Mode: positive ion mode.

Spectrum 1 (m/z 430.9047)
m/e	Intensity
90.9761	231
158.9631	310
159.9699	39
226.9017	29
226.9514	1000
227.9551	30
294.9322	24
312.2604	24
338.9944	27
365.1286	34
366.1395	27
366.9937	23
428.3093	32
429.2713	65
Likely inorganic or metal-containing ion. Confidence 0.80. RT = 607 s

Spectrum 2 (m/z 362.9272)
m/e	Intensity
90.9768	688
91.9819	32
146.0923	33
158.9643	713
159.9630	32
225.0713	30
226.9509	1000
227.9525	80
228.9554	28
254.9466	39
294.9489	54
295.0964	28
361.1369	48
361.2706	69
Likely inorganic or metal-containing ion. Confidence 0.80. RT = 608 s

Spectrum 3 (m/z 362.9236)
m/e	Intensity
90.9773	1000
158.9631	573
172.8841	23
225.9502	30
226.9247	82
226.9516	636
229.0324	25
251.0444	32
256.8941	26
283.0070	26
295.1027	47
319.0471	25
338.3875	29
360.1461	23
Likely inorganic or metal-containing ion. Confidence 0.80. RT = 610 s

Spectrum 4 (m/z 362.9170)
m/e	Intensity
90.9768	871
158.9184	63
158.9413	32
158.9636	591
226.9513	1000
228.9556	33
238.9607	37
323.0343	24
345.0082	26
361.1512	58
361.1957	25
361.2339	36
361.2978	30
Likely inorganic or metal-containing ion. Confidence 0.80. RT = 611 s

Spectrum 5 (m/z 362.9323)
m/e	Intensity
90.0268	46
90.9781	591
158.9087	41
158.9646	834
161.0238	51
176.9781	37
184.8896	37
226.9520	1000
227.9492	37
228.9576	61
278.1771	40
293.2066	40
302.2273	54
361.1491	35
Probably not a sample metabolite as such: salt cluster ion, C2H9O10SNa6+. Confidence 0.97. RT = 612 s

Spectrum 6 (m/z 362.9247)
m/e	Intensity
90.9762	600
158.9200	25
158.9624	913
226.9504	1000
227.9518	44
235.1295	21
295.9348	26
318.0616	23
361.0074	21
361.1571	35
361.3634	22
Likely inorganic or metal-containing ion. Confidence 0.80. RT = 614 s

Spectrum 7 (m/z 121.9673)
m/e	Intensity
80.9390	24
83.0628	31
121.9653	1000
Likely inorganic or metal-containing ion. A better scan would help confirm this. Confidence 0.57. RT = 615 s

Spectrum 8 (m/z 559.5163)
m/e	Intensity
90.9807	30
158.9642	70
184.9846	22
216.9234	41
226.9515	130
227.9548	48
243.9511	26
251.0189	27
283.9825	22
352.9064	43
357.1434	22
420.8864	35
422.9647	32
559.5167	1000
Ion formula probably C34H68N2NaO2+. Another ion of the same compound would help confirm this. RT = 618 s

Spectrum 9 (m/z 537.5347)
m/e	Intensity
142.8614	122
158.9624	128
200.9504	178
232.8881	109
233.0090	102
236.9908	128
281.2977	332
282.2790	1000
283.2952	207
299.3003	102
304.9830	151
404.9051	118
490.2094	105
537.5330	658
Ion formula probably C34H69N2O2+. RT = 619 s

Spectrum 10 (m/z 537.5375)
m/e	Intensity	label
243.9428	47
268.9606	37
281.2598	50	C17H33N2O+
281.2965	304	C18H37N2+
282.2779	1000	C18H36NO+
283.2802	200
299.1309	39
299.3051	251	C18H39N2O+
300.3145	68
336.9453	49
353.1344	38
372.9632	58
413.0026	46
537.5345	568	precursor
[M+H]+ of C34H68N2O2; a weak lead is N-[2-(hexadecanoylamino)ethyl]hexadecanamide, CCCCCCCCCCCCCCCC(=O)NCCNC(=O)CCCCCCCCCCCCCCC or something close to it. A better scan would help confirm this. Confidence 0.59. RT = 621 s.
Ranked candidates for C34H68N2O2 [M+H]+: 59% N-[2-(hexadecanoylamino)ethyl]hexadecanamide, CCCCCCCCCCCCCCCC(=O)NCCNC(=O)CCCCCCCCCCCCCCC; 41% something else

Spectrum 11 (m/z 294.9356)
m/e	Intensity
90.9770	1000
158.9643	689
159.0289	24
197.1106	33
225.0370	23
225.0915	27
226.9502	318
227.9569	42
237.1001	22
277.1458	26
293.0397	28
Likely inorganic or metal-containing ion. Confidence 0.80. RT = 621 s

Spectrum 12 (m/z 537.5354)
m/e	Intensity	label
254.2484	22
281.2933	158	C18H37N2+
282.2192	22
282.2797	1000	C18H36NO+
283.2816	170
299.3066	223	C18H39N2O+
300.3127	22
310.3064	21
325.8995	23
336.9247	67
537.5371	507	precursor
[M+H]+ of C34H68N2O2; a weak lead is N-[2-(hexadecanoylamino)ethyl]hexadecanamide, CCCCCCCCCCCCCCCC(=O)NCCNC(=O)CCCCCCCCCCCCCCC or something close to it. Class: Fatty Acyls. Confidence 0.65. RT = 622 s.
Ranked candidates for C34H68N2O2 [M+H]+: 65% N-[2-(hexadecanoylamino)ethyl]hexadecanamide, CCCCCCCCCCCCCCCC(=O)NCCNC(=O)CCCCCCCCCCCCCCC; 35% something else

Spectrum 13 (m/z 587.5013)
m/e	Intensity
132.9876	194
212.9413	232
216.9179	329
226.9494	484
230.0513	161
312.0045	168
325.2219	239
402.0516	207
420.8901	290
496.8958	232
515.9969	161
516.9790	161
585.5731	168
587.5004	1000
Ion formula probably C36H68NaO4+. Another ion of the same compound would help confirm this. RT = 625 s

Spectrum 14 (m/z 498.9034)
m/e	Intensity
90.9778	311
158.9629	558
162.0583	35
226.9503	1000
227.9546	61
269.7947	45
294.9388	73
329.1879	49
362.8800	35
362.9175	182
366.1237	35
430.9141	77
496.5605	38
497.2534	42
Likely inorganic or metal-containing ion. Confidence 0.80. RT = 627 s

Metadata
Organism or sample type: Homo sapiens
Acquired on: impact
Preparation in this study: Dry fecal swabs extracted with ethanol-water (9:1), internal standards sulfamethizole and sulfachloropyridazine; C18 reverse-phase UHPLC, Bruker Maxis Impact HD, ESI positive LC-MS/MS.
Time: day 24
Material: feces
Clinical group: healthy
Extract: ethanol-water (9:1)
Method: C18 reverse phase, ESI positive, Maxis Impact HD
Dataset: Malawi Legume Study
MassIVE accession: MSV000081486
